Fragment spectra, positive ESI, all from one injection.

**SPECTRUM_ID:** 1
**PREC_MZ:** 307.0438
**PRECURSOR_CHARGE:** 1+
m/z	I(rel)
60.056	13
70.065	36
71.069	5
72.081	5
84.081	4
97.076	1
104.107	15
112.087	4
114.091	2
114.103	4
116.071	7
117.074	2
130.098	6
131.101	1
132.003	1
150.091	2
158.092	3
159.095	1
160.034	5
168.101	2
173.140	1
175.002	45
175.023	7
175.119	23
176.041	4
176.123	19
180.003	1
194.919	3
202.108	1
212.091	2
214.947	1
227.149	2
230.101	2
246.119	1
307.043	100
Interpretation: Neutral losses: C5H8O4 to 175.002. By mass alone: 158.092 C6H12N3O2+, 116.071 C5H10NO2+, 112.087 C5H10N3+, 104.107 C5H14NO+, 84.081 C5H10N+, 72.081 C4H10N+, 70.065 C4H8N+. No formula scored well. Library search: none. It comes off at 0.3 min.

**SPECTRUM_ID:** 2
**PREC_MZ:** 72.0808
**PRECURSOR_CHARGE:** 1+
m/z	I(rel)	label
53.039	4
55.018	12
55.055	79	C4H7+
56.050	7	C3H6N+
57.058	28
70.065	5
72.081	100	C4H10N+ (precursor)
Interpretation: C4H10N+; most likely C4H9N as [M+H]+. No structure assigned. It comes off at 0.2 min.
Structure candidates, most likely first: 0.24 Pyrrolidine, C1CCNC1 as [M+H]+; 0.05 1-amino-2-methylpropan-2-ol, CC(C)(O)CN as [M+H-H2O]+; 0.71 something else

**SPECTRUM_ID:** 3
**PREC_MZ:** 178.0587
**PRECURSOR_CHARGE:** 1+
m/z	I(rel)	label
56.965	1
60.045	5	C2H6NO+
60.056	3
61.048	2
61.053	1
62.982	14
70.065	6	C4H8N+
71.068	6
72.072	1
72.081	1
84.081	4
88.997	1
90.055	1
110.071	2	C5H8N3+ histidine immonium
117.987	2
119.078	2
131.001	1
131.994	1
132.005	2	C5H3NNaO2+
132.987	1
133.037	20	C5H6N2NaO+
134.069	2	C5H9N3Na+
150.015	1
160.048	1	C6H7N3NaO+
160.982	7
178.059	100	C6H9N3NaO2+ (precursor)
Interpretation: Likely histidine, NC(Cc1c[nH]cn1)C(=O)O (C6H9N3O2, [M+Na]+). Likely class: Carboxylic acids and derivatives. It comes off at 0.3 min.
Structure candidates for C6H9N3O2 [M+Na]+, most likely first: 0.89 histidine, NC(Cc1c[nH]cn1)C(=O)O; 0.11 something else

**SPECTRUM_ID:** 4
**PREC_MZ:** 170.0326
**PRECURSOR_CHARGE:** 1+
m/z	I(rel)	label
83.060	4
93.045	2
96.068	2
101.020	7
109.076	3
110.071	67
119.030	4
124.087	10
129.014	4
147.025	4
152.022	100	C4H7KN3O+
153.074	7
170.032	56	C4H9KN3O2+ (precursor)
Interpretation: Likely Creatine, CN(CC(=O)O)C(=N)N (C4H9N3O2, [M+K]+). Likely class: Carboxylic acids and derivatives. Another ion of the same compound would help confirm this. It comes off at 0.3 min.

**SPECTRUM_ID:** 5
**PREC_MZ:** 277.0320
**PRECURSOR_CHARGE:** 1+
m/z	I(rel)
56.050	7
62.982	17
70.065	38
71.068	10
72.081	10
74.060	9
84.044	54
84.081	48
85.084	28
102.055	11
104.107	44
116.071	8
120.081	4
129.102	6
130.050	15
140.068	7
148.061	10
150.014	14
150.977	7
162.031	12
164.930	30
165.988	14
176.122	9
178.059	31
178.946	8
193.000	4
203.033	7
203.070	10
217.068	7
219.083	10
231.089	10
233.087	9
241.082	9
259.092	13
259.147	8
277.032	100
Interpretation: Likely inorganic or metal-containing ion. A better scan would help confirm this. It comes off at 0.3 min.

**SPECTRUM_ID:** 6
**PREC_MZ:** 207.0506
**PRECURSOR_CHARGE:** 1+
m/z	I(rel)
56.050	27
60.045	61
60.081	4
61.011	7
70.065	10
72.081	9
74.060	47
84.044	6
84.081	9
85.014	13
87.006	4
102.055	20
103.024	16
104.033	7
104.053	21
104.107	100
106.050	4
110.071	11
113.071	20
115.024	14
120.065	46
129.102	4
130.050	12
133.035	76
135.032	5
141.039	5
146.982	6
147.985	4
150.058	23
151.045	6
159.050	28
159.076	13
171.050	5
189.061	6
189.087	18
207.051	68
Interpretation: By mass alone: 130.050 C5H8NO3+, 110.071 C5H8N3+, 102.055 C4H8NO2+, 84.044 C4H6NO+, 60.045 C2H6NO+, 56.050 C3H6N+. No formula scored well. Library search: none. It comes off at 0.3 min.

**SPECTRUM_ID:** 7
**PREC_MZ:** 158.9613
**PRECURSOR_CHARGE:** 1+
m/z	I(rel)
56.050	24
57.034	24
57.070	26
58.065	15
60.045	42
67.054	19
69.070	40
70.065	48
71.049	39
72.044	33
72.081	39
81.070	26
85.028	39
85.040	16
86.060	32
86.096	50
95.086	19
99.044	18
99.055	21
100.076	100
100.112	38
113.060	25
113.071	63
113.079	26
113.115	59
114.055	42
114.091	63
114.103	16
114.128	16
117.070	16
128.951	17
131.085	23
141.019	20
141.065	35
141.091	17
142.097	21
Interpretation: Likely iron adduct ion: FeC3H5NO3+. A better scan would help confirm this. It comes off at 0.2 min.

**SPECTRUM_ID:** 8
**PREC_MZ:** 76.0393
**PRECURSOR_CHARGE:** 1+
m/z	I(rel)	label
56.050	1
58.029	38	C2H4NO+
58.065	32
58.995	3
59.037	3
76.039	100	C2H6NO2+ (precursor)
Interpretation: C2H6NO2+; most likely C2H5NO2 as [M+H]+. No structure assigned. It comes off at 0.2 min.
Structure candidates for C2H5NO2 [M+H]+, most likely first: 0.21 aci-nitroethane, CC=[N+]([O-])O; 0.11 Acetohydroxamic acid, CC(=O)NO; 0.04 N-hydroxy-N-methylformamide, CN(O)C=O; 0.03 N-methoxymethanimine oxide, C=[N+]([O-])OC; 0.61 something else

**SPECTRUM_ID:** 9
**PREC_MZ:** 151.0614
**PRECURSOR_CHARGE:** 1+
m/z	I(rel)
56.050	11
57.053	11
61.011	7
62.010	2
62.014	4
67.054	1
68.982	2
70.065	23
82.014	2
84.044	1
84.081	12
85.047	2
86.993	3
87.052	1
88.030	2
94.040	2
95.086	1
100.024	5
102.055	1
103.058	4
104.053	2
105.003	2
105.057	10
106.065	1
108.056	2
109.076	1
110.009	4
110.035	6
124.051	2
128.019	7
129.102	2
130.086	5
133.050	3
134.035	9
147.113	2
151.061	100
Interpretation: The ion is C5H12NO2S+. What was isolated is the M+1 isotope of that ion. It comes off at 0.2 min.

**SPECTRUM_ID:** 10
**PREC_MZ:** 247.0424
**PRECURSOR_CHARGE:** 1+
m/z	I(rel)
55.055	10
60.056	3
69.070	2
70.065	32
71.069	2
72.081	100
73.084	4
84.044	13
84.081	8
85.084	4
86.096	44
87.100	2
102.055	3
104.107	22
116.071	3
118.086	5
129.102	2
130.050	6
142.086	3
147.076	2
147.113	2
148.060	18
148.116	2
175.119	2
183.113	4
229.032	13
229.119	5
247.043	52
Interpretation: Neutral losses: H2O to 229.032. By mass alone: 84.044 C4H6NO+. Formula candidates: C5H15N2O5S2+ 0.21. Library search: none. It comes off at 0.3 min.

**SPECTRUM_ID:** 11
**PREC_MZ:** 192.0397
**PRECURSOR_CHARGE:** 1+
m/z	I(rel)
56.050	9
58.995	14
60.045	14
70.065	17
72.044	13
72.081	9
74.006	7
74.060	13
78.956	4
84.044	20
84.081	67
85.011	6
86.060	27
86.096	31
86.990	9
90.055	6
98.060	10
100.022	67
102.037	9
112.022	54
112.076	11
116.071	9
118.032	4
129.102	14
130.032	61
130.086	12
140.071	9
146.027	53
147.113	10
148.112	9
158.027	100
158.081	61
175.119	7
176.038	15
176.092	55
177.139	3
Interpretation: By mass alone: 84.044 C4H6NO+, 72.044 C3H6NO+, 60.045 C2H6NO+, 56.050 C3H6N+. No formula scored well. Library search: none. It comes off at 0.3 min.

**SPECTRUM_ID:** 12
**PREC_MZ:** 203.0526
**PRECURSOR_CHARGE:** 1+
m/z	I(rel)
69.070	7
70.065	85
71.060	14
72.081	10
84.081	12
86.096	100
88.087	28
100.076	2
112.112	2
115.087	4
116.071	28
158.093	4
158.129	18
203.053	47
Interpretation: By mass alone: 71.060 C3H7N2+. No formula scored well. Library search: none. It comes off at 0.3 min.

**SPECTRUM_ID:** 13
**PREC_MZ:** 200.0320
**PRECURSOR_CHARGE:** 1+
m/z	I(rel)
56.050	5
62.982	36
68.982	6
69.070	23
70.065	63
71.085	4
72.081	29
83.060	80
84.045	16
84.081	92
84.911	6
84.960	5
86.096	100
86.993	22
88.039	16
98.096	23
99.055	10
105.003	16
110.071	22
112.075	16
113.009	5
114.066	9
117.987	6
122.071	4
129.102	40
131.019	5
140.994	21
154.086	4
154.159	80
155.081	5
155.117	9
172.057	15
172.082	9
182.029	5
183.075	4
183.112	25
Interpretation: By mass alone: 88.039 C3H6NO2+, 83.060 C4H7N2+. No formula scored well. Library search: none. It comes off at 0.3 min.

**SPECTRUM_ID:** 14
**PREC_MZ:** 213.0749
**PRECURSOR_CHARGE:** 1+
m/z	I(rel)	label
70.065	12	C4H8N+
83.060	7	C4H7N2+
93.045	5	C5H5N2+
95.060	3
110.071	100	C5H8N3+
112.037	3
122.071	5	C6H8N3+
142.047	3
156.077	14	C6H10N3O2+
156.975	6
167.093	4
169.058	7
178.061	3
182.990	3
195.063	5
195.088	7
196.048	35	C6H11KN3O2+
213.075	21	C6H14KN4O2+ (precursor)
Interpretation: Tentatively Arginine, NC(N)=NCCCC(N)C(=O)O or a related isomer (C6H14N4O2, [M+K]+). Likely class: Carboxylic acids and derivatives. It comes off at 0.3 min.
Structure candidates for C6H14N4O2 [M+K]+, most likely first: 0.33 Arginine, NC(N)=NCCCC(N)C(=O)O; 0.67 something else

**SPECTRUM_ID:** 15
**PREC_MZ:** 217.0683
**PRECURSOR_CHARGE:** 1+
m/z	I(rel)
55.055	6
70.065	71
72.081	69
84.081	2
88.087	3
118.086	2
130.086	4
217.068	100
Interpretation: By mass alone: 70.065 C4H8N+, 55.055 C4H7+. No formula scored well. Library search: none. It comes off at 0.3 min.

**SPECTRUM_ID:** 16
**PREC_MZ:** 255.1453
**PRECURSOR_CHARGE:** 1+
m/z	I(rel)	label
55.055	3
61.040	3
70.065	6	C4H8N+
72.081	17	C4H10N+
83.060	6	C4H7N2+
84.081	3
93.045	4	C5H5N2+
95.060	4
110.071	100	C5H8N3+
123.055	5	C6H7N2O+
135.032	2
156.077	63	C6H10N3O2+
163.026	5
164.118	3
166.061	3
209.140	5	C10H17N4O+
237.135	11	C11H17N4O2+
255.146	31	C11H19N4O3+ (precursor)
Interpretation: [M+H]+ of C11H18N4O3; probably valylhistidine, CC(C)C(N)C(=O)NC(Cc1cnc[nH]1)C(=O)O or a near isomer. Likely class: Carboxylic acids and derivatives. It comes off at 0.3 min.
Structure candidates for C11H18N4O3 [M+H]+, most likely first: 0.72 valylhistidine, CC(C)C(N)C(=O)NC(Cc1cnc[nH]1)C(=O)O; 0.28 something else

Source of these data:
Organism or sample type: Mus musculus
Acquired on: Q Exactive
Setting: jejunum
Health: healthy
Method: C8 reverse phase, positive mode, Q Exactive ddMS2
Time: 12 days post infection
Distance from anus: 35 cm
Material: small intestine tissue
Treatment: uninfected control
Dataset: Mice GIMap Small-Intestine Positive
